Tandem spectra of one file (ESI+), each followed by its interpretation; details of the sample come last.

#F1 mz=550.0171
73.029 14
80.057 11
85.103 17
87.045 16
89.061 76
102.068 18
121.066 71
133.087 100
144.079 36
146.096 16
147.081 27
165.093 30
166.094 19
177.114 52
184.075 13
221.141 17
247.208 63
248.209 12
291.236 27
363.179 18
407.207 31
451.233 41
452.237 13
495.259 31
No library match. No confident formula. Fragments with one fitting formula: 89.061 C4H9O2+, 87.045 C4H7O2+, 85.103 C6H13+, 73.029 C3H5O2+. Elutes at 415 s.

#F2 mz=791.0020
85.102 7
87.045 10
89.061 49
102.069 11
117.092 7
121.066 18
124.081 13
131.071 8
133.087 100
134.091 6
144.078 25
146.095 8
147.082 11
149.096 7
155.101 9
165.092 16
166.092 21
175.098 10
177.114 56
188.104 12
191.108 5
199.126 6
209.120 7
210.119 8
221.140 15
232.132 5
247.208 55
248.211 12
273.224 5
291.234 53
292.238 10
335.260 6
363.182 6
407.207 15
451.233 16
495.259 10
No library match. No confident formula. Fragments with one fitting formula: 89.061 C4H9O2+, 87.045 C4H7O2+, 85.102 C6H13+. Elutes at 415 s.

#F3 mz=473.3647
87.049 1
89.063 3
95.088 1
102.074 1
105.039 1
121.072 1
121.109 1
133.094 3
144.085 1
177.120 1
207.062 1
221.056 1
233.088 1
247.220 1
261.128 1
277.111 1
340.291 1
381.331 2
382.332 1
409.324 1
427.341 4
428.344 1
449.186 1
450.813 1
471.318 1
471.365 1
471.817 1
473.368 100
Ion formula probably C30H49O4+. A better scan would help confirm this. Elutes at 429 s.

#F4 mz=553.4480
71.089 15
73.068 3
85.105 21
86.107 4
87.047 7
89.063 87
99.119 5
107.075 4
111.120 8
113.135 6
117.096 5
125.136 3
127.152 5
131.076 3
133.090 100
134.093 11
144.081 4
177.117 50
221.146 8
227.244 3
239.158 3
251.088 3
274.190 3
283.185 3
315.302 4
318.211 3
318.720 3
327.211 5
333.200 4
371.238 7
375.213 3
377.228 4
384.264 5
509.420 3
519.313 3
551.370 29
Ion formula probably C28H61N2O8+. This ion alone may not settle the call. Much of the strong signal is not assigned to this ion. Elutes at 438 s.

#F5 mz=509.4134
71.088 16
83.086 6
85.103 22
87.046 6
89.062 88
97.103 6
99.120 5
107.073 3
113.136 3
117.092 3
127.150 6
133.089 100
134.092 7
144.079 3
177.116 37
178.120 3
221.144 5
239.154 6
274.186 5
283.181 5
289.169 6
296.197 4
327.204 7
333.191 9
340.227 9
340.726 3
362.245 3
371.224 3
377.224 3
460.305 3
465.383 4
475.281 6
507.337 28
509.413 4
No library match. No confident formula. Fragments with one fitting formula: 127.150 C9H19+, 97.103 C7H13+, 87.046 C4H7O2+, 83.086 C6H11+. Elutes at 438 s.

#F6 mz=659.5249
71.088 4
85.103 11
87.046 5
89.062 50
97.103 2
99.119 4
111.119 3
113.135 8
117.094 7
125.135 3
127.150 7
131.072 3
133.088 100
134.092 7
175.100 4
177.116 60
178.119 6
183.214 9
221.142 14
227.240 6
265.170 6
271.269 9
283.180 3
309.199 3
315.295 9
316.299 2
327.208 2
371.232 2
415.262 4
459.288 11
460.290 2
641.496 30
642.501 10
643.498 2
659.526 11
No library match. No confident formula. Fragments with one fitting formula: 127.150 C9H19+, 89.062 C4H9O2+. Elutes at 439 s.

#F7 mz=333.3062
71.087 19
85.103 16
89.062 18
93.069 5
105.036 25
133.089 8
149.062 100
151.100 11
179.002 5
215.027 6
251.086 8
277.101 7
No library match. No confident formula. Fragments with one fitting formula: 89.062 C4H9O2+, 85.103 C6H13+, 71.087 C5H11+. Elutes at 440 s.

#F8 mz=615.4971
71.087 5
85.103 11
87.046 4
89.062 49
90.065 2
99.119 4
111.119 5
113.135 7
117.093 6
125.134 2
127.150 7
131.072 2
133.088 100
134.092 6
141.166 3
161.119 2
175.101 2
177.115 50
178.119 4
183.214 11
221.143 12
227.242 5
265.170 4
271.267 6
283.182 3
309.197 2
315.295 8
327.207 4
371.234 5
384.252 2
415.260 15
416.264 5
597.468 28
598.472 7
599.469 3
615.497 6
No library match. Tentative formulas, best first: C34H67N2O7+ 0.14. Fragments with one fitting formula: 127.150 C9H19+, 89.062 C4H9O2+. Elutes at 442 s.

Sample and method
Organism: Homo sapiens
Mass spectrometer: maXis
Preparation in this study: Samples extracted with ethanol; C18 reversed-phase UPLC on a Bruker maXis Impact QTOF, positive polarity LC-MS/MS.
Material: oral cavity swab
Method: C18 RP-UPLC maXis Impact positive mode
Clinical group: healthy late preterm infant
Tags: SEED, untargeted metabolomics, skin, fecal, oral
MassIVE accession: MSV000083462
